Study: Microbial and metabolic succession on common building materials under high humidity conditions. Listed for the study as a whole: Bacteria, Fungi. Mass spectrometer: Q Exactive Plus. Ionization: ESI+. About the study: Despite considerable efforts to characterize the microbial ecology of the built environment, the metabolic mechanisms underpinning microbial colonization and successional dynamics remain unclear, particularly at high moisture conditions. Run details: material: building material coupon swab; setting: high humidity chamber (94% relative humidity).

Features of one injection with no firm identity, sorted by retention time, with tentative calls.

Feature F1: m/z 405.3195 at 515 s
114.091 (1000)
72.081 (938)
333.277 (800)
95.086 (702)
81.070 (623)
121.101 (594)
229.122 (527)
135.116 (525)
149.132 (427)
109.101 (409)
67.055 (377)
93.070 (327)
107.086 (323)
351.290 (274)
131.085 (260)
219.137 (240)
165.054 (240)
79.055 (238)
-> Ion C22H45O6+, likely [M+H]+ of C22H44O6; structure open. Likely class: Fatty Acyls.
Assigned peaks: 351.290 C22H39O3+ (loss of 3 H2O); 333.277 C22H37O2+ (loss of H8O4); 219.137 C14H19O2+; 149.132 C11H17+; 135.116 C10H15+; 131.085 C10H11+; 121.101 C9H13+; 109.101 C8H13+; 107.086 C8H11+; 95.086 C7H11+; 93.070 C7H9+; 81.070 C6H9+; 79.055 C6H7+; 67.055 C5H7+
Possible structures for C22H44O6 [M+H]+ (probability): 3,5,10,14,15-pentahydroxy-12,16-dimethylicosan-2-one, CCCCC(C)C(O)C(O)CC(C)CC(O)CCCCC(O)CC(O)C(C)=O (0.11); 9,10,12,13-tetrahydroxydocosanoic acid, CCCCCCCCCC(O)C(O)CC(O)C(O)CCCCCCCC(=O)O (0.06); CCCCCCCC(O)C(O)CCC(O)C(O)CCCCCCCCC(=O)O (in silico) (0.05); something else (0.78)

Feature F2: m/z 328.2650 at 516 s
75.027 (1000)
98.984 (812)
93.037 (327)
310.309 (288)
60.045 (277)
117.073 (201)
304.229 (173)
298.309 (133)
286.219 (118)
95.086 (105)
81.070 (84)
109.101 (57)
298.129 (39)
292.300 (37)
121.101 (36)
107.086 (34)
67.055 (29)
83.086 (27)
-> Mass differences fit C3H6 to 286.219. Low-mass fragments fit 109.101 C8H13+, 95.086 C7H11+, 81.070 C6H9+, 60.045 C2H6NO+. No formula scored well. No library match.

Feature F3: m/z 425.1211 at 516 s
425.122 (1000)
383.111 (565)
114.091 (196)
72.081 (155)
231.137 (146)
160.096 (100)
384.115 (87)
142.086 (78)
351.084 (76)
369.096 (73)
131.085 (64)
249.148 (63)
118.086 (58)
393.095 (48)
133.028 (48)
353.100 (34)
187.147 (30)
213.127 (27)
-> The ion is C23H21O8+. A better scan would help confirm this.

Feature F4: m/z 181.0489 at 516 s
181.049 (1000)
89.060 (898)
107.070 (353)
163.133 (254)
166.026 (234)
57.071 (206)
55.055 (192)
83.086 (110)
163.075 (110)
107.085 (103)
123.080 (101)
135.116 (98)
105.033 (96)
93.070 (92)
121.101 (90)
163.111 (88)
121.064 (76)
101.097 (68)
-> Best ion formula, uncertain: C9H9O4+. A better scan would help confirm this.

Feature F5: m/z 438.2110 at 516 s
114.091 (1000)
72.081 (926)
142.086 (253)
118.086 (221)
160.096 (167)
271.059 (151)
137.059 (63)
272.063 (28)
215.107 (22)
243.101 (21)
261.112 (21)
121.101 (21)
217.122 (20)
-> Low-mass fragments fit 118.086 C5H12NO2+, 114.091 C6H12NO+, 72.081 C4H10N+. No formula scored well. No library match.

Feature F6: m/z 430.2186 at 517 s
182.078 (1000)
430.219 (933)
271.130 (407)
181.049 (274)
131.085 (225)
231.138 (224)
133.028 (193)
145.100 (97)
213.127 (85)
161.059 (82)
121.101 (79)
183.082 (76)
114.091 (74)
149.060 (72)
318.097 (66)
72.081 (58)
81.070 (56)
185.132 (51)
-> Tentatively Berkedrimane B, CC(=O)NC(C(=O)OC1CCC(C)(C)C2CC=C3C(=O)OCC3(O)C12C)C(C)C or a related isomer (C22H33NO6, [M+Na]+).
Assigned peaks: 430.219 C22H33NNaO6+ precursor; 271.130 C15H20NaO3+; 231.138 C15H19O2+; 213.127 C15H17O+; 185.132 C14H17+; 182.078 C7H13NNaO3+; 181.049 C9H9O4+; 161.059 C10H9O2+; 149.060 C9H9O2+; 145.100 C11H13+; 133.028 C8H5O2+; 131.085 C10H11+; 121.101 C9H13+; 114.091 C6H12NO+; 81.070 C6H9+; 72.081 C4H10N+
Possible structures for C22H33NO6 [M+Na]+ (probability): Berkedrimane B, CC(=O)NC(C(=O)OC1CCC(C)(C)C2CC=C3C(=O)OCC3(O)C12C)C(C)C (0.47); Minioluteumide E, CC(=O)NC(C(=O)OC1CC2C(C)(C)CCC(O)C2(C)C2=C1C(=O)OC2)C(C)C (0.10); Minioluteumide D, CC(=O)NC(C(=O)OC1CCC(C)(C)C2CC(O)C3=C(COC3=O)C12C)C(C)C (0.05); something else (0.38)

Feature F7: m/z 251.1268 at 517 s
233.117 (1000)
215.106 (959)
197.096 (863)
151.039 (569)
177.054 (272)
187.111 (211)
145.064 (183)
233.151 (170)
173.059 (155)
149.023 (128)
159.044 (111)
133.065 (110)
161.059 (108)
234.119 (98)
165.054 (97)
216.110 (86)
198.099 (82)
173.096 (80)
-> Tentatively 8-hydroxy-3-(4-hydroxypentyl)-3,4-dihydroisochromen-1-one, CC(O)CCCC1Cc2cccc(O)c2C(=O)O1 or a related isomer (C14H18O4, [M+H]+).
Assigned peaks: 233.117 C14H17O3+ (loss of H2O); 215.106 C14H15O2+ (loss of 2 H2O); 197.096 C14H13O+ (loss of 3 H2O); 187.111 C13H15O+ (loss of CH2O2 + H2O); 177.054 C10H9O3+ (loss of C4H10O); 173.096 C12H13O+ (loss of C2H6O3); 173.059 C11H9O2+ (loss of C3H10O2); 165.054 C9H9O3+ (loss of C5H10O); 161.059 C10H9O2+ (loss of C4H10O2); 151.039 C8H7O3+; 149.023 C8H5O3+; 145.064 C10H9O+; 133.065 C9H9O+
Possible structures for C14H18O4 [M+H]+ (probability): 8-hydroxy-3-(4-hydroxypentyl)-3,4-dihydroisochromen-1-one, CC(O)CCCC1Cc2cccc(O)c2C(=O)O1 (0.13); something else (0.87)

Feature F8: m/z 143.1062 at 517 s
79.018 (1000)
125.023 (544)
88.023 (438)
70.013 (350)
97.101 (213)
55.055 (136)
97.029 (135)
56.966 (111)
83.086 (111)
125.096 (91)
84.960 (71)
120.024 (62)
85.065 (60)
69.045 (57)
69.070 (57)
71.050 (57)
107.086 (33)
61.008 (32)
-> Ion C8H15O2+, likely [M+H]+ of C8H14O2; structure open. Much of the strong signal is not assigned to this ion.

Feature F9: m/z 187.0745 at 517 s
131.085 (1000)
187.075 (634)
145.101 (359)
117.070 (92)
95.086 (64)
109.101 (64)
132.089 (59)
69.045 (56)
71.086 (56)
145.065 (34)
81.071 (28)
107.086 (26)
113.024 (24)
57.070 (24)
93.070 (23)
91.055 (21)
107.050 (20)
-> Ion C12H11O2+, likely [M+H]+ of C12H10O2; structure open.
Assigned peaks: 187.075 C12H11O2+ precursor; 131.085 C10H11+ (loss of C2O2); 117.070 C9H9+ (loss of C3H2O2)
Possible structures for C12H10O2 [M+H]+ (probability): Chimaphilin, CC1=CC(=O)c2ccc(C)cc2C1=O (0.13); 2,3-Dimethyl-1,4-naphthoquinone, CC1=C(C)C(=O)c2ccccc2C1=O (0.04); something else (0.83)

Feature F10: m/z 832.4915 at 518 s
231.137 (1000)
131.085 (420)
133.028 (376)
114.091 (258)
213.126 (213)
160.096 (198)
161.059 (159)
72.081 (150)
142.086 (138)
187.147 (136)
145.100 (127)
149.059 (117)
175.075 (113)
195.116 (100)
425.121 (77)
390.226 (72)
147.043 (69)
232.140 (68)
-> Tentatively Berkedrimane B, CC(=O)NC(C(=O)OC1CCC(C)(C)C2CC=C3C(=O)OCC3(O)C12C)C(C)C or a related isomer (C22H33NO6, [2M+NH4]+). This ion alone may not settle the call.
Assigned peaks: 390.226 C22H32NO5+; 231.137 C15H19O2+; 213.126 C15H17O+; 195.116 C15H15+; 187.147 C14H19+; 175.075 C11H11O2+; 161.059 C10H9O2+; 160.096 C7H14NO3+; 149.059 C9H9O2+; 147.043 C9H7O2+; 145.100 C11H13+; 142.086 C7H12NO2+; 133.028 C8H5O2+; 131.085 C10H11+; 114.091 C6H12NO+; 72.081 C4H10N+

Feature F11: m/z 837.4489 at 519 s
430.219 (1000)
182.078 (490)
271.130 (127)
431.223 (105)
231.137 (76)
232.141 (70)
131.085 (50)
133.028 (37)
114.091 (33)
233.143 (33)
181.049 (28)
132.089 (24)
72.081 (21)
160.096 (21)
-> Tentatively Berkedrimane B, CC(=O)NC(C(=O)OC1CCC(C)(C)C2CC=C3C(=O)OCC3(O)C12C)C(C)C or a related isomer (C22H33NO6, [2M+Na]+). This ion alone may not settle the call.
Assigned peaks: 430.219 C22H33NNaO6+; 231.137 C15H19O2+; 182.078 C7H13NNaO3+; 131.085 C10H11+

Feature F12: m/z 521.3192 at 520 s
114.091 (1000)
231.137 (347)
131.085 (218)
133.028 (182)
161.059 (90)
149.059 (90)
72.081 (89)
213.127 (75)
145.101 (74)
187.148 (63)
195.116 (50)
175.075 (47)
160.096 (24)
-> Low-mass fragments fit 145.101 C11H13+, 131.085 C10H11+, 114.091 C6H12NO+, 72.081 C4H10N+. Ranked ion formulas (unconfirmed): C28H45N2O7+ (91% of fragment height). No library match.

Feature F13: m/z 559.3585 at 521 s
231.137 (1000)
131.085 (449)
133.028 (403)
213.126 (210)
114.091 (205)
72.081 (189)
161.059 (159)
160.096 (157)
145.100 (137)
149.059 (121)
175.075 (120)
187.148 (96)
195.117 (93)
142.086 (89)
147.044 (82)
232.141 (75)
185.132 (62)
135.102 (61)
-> Low-mass fragments fit 145.100 C11H13+, 135.102 C6H15O3+, 131.085 C10H11+, 114.091 C6H12NO+, 72.081 C4H10N+. No formula scored well. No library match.

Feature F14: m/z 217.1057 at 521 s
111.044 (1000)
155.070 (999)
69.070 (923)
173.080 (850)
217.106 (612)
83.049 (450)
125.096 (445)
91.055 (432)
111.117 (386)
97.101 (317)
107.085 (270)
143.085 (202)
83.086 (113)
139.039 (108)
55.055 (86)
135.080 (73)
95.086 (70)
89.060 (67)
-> Ion C10H17O5+, likely [M+H]+ of C10H16O5; structure open.
Assigned peaks: 217.106 C10H17O5+ precursor; 173.080 C8H13O4+ (loss of C2H4O); 155.070 C8H11O3+ (loss of C2H6O2); 139.039 C7H7O3+ (loss of C3H10O2); 135.080 C9H11O+ (loss of CH6O4); 125.096 C8H13O+ (loss of C2H4O4); 111.117 C8H15+; 111.044 C6H7O2+; 107.085 C8H11+; 97.101 C7H13+; 95.086 C7H11+; 91.055 C7H7+; 89.060 C4H9O2+; 83.086 C6H11+; 83.049 C5H7O+; 69.070 C5H9+; 55.055 C4H7+
Possible structures (probability): Lactone G (AA-DEG), O=C1CCCCC(=O)OCCOCCO1 as [M+H]+ (0.12); bis(2-hydroxyethyl) hexanedioate, O=C(CCCCC(=O)OCCO)OCCO as [M+H-H2O]+ (0.05); 6-[2-(2-hydroxyethoxy)ethoxy]-6-oxohexanoic acid, O=C(O)CCCCC(=O)OCCOCCO as [M+H-H2O]+ (0.04); something else (0.79)

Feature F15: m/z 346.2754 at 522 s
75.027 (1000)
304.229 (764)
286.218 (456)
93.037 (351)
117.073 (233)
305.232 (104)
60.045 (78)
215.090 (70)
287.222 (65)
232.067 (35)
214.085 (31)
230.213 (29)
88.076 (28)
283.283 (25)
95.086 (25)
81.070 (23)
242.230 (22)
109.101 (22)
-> Mass differences fit C3H6 to 304.229. Low-mass fragments fit 60.045 C2H6NO+. No formula scored well. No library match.

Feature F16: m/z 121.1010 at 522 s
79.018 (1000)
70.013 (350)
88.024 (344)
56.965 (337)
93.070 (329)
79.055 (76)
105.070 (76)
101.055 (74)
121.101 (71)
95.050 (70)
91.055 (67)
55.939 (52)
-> Best ion formula, uncertain: C9H13+. A better scan would help confirm this. Much of the strong signal is not assigned to this ion.

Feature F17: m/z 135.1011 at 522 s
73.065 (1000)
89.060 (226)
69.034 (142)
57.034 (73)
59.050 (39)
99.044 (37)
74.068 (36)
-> Likely 2-(2-Ethoxyethoxy)ethanol, CCOCCOCCO (C6H14O3, [M+H]+). Likely class: Organooxygen compounds.
Assigned peaks: 89.060 C4H9O2+ (loss of C2H6O); 73.065 C4H9O+ (loss of C2H6O2); 69.034 C4H5O+ (loss of C2H10O2); 57.034 C3H5O+ (loss of C3H10O2)
Possible structures for C6H14O3 [M+H]+ (probability): 2-(2-Ethoxyethoxy)ethanol, CCOCCOCCO (0.77); something else (0.23)

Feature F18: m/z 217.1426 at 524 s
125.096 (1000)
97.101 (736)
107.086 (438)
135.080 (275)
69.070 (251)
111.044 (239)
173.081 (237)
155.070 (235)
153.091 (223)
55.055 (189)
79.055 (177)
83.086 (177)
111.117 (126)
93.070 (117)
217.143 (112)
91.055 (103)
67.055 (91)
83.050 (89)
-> A weak lead: MG 8:0;O, C11H22O5, [M+H-H2O]+.
Assigned peaks: 217.143 C11H21O4+ precursor; 173.081 C8H13O4+ (loss of C3H8); 155.070 C8H11O3+ (loss of C3H10O); 153.091 C9H13O2+ (loss of C2H8O2); 135.080 C9H11O+ (loss of C2H10O3); 125.096 C8H13O+ (loss of C3H8O3); 111.117 C8H15+; 111.044 C6H7O2+; 107.086 C8H11+; 97.101 C7H13+; 93.070 C7H9+; 91.055 C7H7+; 83.086 C6H11+; 83.050 C5H7O+; 79.055 C6H7+; 69.070 C5H9+; 67.055 C5H7+; 55.055 C4H7+

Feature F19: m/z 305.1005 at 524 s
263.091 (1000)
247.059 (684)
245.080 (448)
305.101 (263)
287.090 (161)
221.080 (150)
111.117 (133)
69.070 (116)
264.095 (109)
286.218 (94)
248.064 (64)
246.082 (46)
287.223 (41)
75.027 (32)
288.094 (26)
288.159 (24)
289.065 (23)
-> [M+H]+ of C16H16O6; best candidate, uncertain: COc1cc(OC)c2c(O)c3c(cc2c1)OC(C)(O)CC3=O.
Assigned peaks: 305.101 C16H17O6+ precursor; 287.090 C16H15O5+ (loss of H2O); 263.091 C14H15O5+ (loss of C2H2O); 247.059 C13H11O5+ (loss of C3H6O); 245.080 C14H13O4+ (loss of C2H4O2); 221.080 C12H13O4+ (loss of C4H4O2); 69.070 C5H9+
Possible structures for C16H16O6 [M+H]+ (probability): COc1cc(OC)c2c(O)c3c(cc2c1)OC(C)(O)CC3=O (0.53); something else (0.47)

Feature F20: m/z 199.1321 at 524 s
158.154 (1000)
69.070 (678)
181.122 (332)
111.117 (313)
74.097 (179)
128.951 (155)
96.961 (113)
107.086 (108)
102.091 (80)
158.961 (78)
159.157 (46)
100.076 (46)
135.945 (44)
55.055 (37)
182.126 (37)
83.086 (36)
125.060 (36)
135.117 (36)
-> The ion is C11H19O3+. Much of the strong signal is not assigned to this ion.

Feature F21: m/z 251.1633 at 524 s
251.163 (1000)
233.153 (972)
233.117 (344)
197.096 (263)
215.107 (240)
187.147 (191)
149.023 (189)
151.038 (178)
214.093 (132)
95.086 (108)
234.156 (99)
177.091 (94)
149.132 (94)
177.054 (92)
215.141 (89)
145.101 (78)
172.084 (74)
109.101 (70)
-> Ion C15H23O3+, likely [M+H]+ of C15H22O3; structure open.
Assigned peaks: 251.163 C15H23O3+ precursor; 233.153 C15H21O2+ (loss of H2O); 187.147 C14H19+ (loss of CH2O2 + H2O); 177.091 C11H13O2+ (loss of C4H10O); 151.038 C8H7O3+; 149.132 C11H17+; 145.101 C11H13+; 109.101 C8H13+; 95.086 C7H11+
Possible structures for C15H22O3 [M+H]+ (probability): CC1=C2CC3(C)C(C)CCCC3CC2(O)OC1=O (0.22); something else (0.78)

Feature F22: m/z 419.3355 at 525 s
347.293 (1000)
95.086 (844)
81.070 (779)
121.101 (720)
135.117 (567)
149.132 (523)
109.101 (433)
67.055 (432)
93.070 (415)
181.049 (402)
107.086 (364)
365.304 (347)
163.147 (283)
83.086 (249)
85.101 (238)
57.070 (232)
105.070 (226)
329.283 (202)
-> Mass differences fit 3 H2O to 365.304. Ranked ion formulas (unconfirmed): C23H47O6+ (100% of fragment height). If right, neutral C23H46O6, [M+H]+. Assuming C23H47O6+: peaks explained: 365.304 C23H41O3+, 347.293 C23H39O2+, 329.283 C23H37O+, 163.147 C12H19+, 149.132 C11H17+, 135.117 C10H15+, 121.101 C9H13+, 109.101 C8H13+, 107.086 C8H11+, 105.070 C8H9+, 95.086 C7H11+, 93.070 C7H9+, 85.101 C6H13+, 83.086 C6H11+, 81.070 C6H9+, 67.055 C5H7+, 57.070 C4H9+. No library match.

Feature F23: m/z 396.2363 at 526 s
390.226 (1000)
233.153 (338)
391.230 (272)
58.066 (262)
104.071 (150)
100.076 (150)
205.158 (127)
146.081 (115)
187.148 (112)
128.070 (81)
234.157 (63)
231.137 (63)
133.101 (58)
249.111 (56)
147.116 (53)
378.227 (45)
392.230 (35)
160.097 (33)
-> Best ion formula, uncertain: C21H34NO6+. Much of the strong signal is not assigned to this ion.

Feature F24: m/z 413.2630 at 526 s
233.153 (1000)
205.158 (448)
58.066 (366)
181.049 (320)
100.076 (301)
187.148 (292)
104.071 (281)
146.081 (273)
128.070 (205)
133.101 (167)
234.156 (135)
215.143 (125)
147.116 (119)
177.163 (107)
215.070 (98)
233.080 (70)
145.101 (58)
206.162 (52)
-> Ranked ion formulas (unconfirmed): C21H37N2O6+ (97% of fragment height). If right, neutral C21H36N2O6, [M+H]+. Assuming C21H37N2O6+: assigned ions: 233.153 C15H21O2+, 215.143 C15H19O+, 215.070 C13H11O3+, 205.158 C14H21O+, 187.148 C14H19+, 181.049 C9H9O4+, 177.163 C13H21+, 147.116 C11H15+, 146.081 C6H12NO3+, 145.101 C11H13+, 133.101 C10H13+, 128.070 C6H10NO2+, 104.071 C4H10NO2+, 100.076 C5H10NO+, 58.066 C3H8N+. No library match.

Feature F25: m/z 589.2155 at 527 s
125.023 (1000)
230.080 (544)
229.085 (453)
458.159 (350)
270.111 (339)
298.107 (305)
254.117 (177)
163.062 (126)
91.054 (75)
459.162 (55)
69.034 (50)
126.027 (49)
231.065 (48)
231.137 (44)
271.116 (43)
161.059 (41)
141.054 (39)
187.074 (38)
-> Best ion formula, uncertain: C32H33N2O9+. This ion alone may not settle the call.
Assigned peaks: 458.159 C27H24NO6+; 298.107 C17H16NO4+; 270.111 C16H16NO3+; 254.117 C16H16NO2+; 231.137 C15H19O2+; 231.065 C13H11O4+; 230.080 C13H12NO3+; 229.085 C14H13O3+; 163.062 C9H9NO2+•; 161.059 C10H9O2+; 125.023 C6H5O3+; 91.054 C7H7+; 69.034 C4H5O+
